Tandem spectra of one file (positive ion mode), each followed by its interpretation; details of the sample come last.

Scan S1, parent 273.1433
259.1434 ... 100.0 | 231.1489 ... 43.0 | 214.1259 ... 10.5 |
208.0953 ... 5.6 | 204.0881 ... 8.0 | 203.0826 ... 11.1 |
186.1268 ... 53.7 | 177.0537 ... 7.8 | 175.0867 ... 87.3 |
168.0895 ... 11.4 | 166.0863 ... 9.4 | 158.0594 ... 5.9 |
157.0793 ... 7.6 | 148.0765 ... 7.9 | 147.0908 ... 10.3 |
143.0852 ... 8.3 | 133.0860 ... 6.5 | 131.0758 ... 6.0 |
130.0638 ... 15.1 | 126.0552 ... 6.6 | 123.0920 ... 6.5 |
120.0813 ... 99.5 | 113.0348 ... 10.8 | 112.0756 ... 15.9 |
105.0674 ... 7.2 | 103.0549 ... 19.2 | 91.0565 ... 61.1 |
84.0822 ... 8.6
Low-mass fragments fit 166.0863 C9H12NO2+, 143.0852 C11H11+, 133.0860 C6H13O3+, 126.0552 C6H8NO2+, 123.0920 C7H11N2+, 113.0348 C4H5N2O2+, 112.0756 C6H10NO+. RT = 0.6 min

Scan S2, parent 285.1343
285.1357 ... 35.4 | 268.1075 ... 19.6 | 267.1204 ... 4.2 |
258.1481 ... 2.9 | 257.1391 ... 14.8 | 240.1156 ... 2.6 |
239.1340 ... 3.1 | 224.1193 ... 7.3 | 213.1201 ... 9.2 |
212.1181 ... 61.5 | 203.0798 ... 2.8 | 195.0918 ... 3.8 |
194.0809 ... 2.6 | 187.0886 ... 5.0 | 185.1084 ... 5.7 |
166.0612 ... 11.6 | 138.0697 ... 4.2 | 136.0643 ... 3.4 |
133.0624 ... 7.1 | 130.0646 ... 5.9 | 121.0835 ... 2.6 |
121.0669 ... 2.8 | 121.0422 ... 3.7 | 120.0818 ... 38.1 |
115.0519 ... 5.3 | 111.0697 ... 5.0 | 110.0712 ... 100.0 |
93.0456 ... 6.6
Likely formula C15H16N4O2 ([M+H]+, ion C15H17N4O2+). This scan alone may not settle the call. RT = 0.8 min.
Peaks: 93.0456 C5H5N2+ (C10H12N2O2 lost) | 110.0712 C5H8N3+ (C10H9NO2 lost) | 130.0646 C9H8N+ (C6H9N3O2 lost) | 166.0612 C7H8N3O2+ (C8H9N lost) | 212.1181 C13H14N3+ (C2H3NO2 lost) | 257.1391 C14H17N4O+ (CO lost) | 268.1075 C15H14N3O2+ (NH3 lost) | 285.1357 precursor
Candidates for C15H16N4O2 [M+H]+, with the chance of each: CYCLO(-HIS-PHE), O=C1NC(Cc2cnc[nH]2)C(=O)NC1Cc1ccccc1: 0.29 | other: 0.71

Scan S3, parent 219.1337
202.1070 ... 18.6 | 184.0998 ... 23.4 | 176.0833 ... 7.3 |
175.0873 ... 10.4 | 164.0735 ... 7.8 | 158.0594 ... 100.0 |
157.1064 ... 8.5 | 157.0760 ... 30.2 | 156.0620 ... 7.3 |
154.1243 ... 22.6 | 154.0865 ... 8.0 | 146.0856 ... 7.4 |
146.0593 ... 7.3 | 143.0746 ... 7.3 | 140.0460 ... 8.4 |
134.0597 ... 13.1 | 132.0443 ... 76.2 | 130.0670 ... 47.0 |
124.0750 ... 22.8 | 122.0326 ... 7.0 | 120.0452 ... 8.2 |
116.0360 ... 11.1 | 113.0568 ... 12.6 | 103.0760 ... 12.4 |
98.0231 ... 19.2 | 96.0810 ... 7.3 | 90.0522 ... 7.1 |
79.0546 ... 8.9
Tentative composition C9H19N2O4+. This scan alone may not settle the call. Much of the strong signal is not assigned to this ion. RT = 0.5 min

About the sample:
Species: Mus musculus
MS platform: impact
Study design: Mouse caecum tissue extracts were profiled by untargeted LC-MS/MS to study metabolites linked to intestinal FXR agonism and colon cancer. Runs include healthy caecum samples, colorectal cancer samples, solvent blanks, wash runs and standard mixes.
This injection: extract: methanol-water (1:1); material: caecum tissue; method: C18 RP-UHPLC, Bruker Maxis Impact, positive ESI; health: healthy
Dataset: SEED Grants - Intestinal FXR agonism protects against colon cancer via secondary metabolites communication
Keywords: SEED Grants, Mouse, GNPS, Metabolomics
MassIVE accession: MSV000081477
